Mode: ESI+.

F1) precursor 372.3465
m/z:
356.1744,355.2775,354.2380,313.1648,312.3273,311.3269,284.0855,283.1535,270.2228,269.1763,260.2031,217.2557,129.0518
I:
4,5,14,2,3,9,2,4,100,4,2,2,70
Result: Tentative composition C22H46NO3+. Some main peaks are unassigned, so the spectrum may be mixed. Retention 10.5 min.

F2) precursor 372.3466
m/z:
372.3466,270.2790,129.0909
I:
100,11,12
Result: Tentative composition C22H46NO3+. This scan alone may not settle the call. Retention 10.7 min.
Assigned peaks: 129.0909 = C7H13O2+; 270.2790 = C17H36NO+; 372.3466 = C22H46NO3+ (precursor)

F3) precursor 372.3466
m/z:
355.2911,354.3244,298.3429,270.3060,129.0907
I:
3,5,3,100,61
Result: Tentative composition C22H46NO3+. This scan alone may not settle the call. Some main peaks are unassigned, so the spectrum may be mixed. Retention 10.7 min.

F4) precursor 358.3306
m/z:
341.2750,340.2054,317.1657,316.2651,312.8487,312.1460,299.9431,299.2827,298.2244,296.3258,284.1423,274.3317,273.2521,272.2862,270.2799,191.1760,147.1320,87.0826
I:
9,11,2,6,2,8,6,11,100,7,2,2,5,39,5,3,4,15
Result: Tentative composition C21H44NO3+. Some main peaks are unassigned, so the spectrum may be mixed. Retention 10.7 min.

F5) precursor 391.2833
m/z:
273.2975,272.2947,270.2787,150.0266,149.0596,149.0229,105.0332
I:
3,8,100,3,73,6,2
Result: The ion is C24H39O4+. This scan alone may not settle the call. Some main peaks are unassigned, so the spectrum may be mixed. Retention 10.7 min.

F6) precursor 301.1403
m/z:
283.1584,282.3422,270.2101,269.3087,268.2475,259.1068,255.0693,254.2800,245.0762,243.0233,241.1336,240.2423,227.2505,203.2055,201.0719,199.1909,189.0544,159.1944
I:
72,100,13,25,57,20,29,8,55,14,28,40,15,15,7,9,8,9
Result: Tentative composition C16H22NaO4+. Retention 10.8 min.

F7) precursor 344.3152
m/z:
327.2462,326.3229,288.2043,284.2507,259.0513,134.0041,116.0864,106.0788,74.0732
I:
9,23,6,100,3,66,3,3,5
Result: Tentative composition C20H42NO3+. Some main peaks are unassigned, so the spectrum may be mixed. Retention 10.8 min.

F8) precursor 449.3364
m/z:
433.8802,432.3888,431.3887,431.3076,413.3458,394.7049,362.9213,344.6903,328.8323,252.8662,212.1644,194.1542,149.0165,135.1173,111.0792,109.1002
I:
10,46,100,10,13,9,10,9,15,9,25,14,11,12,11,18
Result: Tentative composition C26H45N2O4+. This scan alone may not settle the call. Retention 10.8 min.

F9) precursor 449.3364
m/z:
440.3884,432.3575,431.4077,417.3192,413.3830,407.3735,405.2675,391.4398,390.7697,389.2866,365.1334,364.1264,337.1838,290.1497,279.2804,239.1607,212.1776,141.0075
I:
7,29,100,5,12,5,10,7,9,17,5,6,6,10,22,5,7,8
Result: Tentative composition C26H45N2O4+. This scan alone may not settle the call. Some main peaks are unassigned, so the spectrum may be mixed. Retention 10.9 min.

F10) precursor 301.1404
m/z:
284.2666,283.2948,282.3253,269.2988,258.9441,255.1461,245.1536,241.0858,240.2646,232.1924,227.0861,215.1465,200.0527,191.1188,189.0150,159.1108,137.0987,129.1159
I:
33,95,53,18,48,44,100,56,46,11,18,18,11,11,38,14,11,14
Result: Tentatively MEHP, CCCCC(CC)COC(=O)c1ccccc1C(=O)O (C16H22O4, [M+Na]+). Retention 11.0 min.

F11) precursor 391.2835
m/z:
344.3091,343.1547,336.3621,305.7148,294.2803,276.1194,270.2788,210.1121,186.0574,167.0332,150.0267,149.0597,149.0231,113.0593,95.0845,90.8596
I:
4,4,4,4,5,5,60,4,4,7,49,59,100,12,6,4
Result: C24H39O4+; most likely C24H38O4 as [M+H]+. No structure assigned. Class: Benzene and substituted derivatives. This scan alone may not settle the call. Retention 11.0 min.
Assigned peaks: 95.0845 = C7H11+; 113.0593 = C6H9O2+; 149.0231 = C8H5O3+; 149.0597 = C9H9O2+; 167.0332 = C8H7O4+

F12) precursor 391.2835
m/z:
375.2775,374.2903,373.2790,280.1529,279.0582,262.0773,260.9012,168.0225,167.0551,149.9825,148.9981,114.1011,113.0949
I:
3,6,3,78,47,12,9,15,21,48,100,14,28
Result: The ion is C24H39O4+. This scan alone may not settle the call. Some main peaks are unassigned, so the spectrum may be mixed. Retention 11.0 min.

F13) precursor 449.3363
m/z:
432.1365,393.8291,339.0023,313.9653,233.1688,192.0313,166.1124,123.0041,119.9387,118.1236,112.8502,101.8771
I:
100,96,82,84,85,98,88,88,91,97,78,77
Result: Tentative composition C26H45N2O4+. This scan alone may not settle the call. Retention 11.0 min.

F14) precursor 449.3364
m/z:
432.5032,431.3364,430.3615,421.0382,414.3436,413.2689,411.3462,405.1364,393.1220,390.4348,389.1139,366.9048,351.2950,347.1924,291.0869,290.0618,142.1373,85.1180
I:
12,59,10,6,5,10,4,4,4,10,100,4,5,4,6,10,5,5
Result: Tentative composition C26H45N2O4+. This scan alone may not settle the call. Some main peaks are unassigned, so the spectrum may be mixed. Retention 11.1 min.

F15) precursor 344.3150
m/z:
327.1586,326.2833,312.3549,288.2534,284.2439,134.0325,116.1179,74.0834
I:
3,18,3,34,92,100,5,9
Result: Tentative composition C20H42NO3+. This scan alone may not settle the call. Retention 11.2 min.

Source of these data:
Organism or sample type: Homo sapiens
Method: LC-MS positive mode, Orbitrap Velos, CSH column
Material: plasma
Extract: modified Folch chloroform/methanol
Study: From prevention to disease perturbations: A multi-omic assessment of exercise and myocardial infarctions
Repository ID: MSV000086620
